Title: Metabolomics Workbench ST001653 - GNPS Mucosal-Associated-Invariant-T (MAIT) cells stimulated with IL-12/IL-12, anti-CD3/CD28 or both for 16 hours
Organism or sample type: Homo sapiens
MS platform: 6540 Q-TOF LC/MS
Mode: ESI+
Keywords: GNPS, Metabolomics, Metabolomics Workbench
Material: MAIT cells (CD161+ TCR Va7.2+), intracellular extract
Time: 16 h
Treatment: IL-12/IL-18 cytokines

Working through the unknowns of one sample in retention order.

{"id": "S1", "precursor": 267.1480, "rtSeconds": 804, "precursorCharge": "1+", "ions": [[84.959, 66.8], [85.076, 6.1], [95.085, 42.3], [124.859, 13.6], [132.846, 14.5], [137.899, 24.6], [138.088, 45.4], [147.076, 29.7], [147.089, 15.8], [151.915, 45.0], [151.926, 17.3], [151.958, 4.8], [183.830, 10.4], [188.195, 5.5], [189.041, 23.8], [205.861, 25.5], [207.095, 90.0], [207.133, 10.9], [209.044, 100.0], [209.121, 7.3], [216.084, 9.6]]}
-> Small ions: 147.076 C5H11N2O3+, 95.085 C7H11+, 85.076 C4H9N2+.

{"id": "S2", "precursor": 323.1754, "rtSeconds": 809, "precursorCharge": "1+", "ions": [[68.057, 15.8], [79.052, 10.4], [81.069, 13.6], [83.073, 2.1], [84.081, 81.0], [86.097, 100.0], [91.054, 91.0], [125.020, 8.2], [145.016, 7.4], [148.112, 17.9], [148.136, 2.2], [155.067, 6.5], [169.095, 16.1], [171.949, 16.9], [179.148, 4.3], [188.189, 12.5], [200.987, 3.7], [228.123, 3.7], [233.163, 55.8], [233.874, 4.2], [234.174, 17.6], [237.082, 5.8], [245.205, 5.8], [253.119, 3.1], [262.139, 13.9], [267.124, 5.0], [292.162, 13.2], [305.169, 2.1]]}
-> Ion C20H23N2O2+, likely [M+H]+ of C20H22N2O2; structure open. Confidence 0.81.
Peak assignments: 81.069: C6H9+; 84.081: C5H10N+; 86.097: C5H12N+; 91.054: C7H7+; 148.112: C10H14N+

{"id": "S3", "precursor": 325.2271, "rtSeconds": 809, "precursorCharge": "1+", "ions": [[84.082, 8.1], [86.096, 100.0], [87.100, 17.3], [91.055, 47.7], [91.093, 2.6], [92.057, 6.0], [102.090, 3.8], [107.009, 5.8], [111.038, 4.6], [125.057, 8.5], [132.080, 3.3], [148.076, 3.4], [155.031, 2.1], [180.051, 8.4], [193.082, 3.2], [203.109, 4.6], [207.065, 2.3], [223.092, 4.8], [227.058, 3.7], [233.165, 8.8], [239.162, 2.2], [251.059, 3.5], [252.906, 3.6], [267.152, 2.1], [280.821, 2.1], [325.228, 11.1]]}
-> Small ions: 86.096 C5H12N+, 84.082 C5H10N+.

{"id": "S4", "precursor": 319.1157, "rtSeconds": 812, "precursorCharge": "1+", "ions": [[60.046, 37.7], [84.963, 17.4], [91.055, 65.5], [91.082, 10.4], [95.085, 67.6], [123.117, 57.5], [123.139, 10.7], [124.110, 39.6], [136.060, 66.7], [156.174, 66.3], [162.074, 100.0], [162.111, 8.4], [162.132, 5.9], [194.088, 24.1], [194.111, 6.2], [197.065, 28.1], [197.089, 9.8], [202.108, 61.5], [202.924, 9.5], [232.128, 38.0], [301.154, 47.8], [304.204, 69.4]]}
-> Small ions: 123.117 C9H15+, 95.085 C7H11+, 91.055 C7H7+.

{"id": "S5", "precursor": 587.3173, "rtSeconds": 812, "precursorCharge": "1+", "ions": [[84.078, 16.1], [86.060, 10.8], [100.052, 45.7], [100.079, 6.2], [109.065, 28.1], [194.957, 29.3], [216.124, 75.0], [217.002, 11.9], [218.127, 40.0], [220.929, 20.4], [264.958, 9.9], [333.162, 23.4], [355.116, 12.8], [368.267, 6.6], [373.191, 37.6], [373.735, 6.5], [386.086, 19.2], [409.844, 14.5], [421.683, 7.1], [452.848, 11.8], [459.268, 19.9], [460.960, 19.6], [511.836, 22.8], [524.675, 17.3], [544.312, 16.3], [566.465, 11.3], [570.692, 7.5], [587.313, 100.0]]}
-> Neutral losses: HNCO to 544.312. Small ions: 86.060 C4H8NO+.

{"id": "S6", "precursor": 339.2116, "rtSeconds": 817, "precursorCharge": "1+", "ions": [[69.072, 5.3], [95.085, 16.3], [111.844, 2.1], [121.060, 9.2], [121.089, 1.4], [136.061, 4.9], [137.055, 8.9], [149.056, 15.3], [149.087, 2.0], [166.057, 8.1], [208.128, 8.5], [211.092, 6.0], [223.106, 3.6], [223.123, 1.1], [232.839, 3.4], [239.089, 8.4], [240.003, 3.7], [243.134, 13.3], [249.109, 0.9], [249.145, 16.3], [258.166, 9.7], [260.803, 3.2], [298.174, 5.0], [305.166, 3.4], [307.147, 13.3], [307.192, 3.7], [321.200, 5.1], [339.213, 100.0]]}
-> Formula candidates: C16H36O3PS+ 0.19. Neutral losses: H2O to 321.200. Small ions: 95.085 C7H11+.

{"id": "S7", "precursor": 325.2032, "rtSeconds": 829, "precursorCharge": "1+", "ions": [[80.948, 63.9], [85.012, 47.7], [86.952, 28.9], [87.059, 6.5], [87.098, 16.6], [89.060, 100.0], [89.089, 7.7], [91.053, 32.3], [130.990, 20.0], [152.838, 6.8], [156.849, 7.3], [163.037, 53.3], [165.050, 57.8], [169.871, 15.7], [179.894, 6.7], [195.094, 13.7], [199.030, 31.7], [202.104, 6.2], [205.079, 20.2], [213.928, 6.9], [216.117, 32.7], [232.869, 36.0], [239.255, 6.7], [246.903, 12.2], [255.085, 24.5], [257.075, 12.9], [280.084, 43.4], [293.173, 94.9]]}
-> Small ions: 91.053 C7H7+, 89.060 C4H9O2+.

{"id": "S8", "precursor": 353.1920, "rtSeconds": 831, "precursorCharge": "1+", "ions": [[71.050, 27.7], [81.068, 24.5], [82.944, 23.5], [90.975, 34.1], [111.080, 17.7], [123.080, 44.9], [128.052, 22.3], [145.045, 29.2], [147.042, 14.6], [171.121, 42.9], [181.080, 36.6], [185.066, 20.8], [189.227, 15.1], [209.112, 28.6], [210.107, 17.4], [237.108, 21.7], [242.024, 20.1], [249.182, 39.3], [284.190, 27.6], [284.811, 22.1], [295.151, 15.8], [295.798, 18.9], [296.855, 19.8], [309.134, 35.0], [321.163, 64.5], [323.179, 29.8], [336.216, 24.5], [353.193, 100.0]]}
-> Small ions: 71.050 C4H7O+.
